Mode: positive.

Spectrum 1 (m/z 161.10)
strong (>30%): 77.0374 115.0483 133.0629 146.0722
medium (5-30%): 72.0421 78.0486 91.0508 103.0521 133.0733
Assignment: Reads as inorganic or metal-containing ion. This scan alone may not settle the call. It comes off at 9.0 min.

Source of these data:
Sample origin: Mus musculus
Mass spectrometer: ABI Sciex 5600 TripleTOF
Genotype: Ahr heterozygous (Ahr+/-)
Material: serum
Treatment: none (chow diet)
This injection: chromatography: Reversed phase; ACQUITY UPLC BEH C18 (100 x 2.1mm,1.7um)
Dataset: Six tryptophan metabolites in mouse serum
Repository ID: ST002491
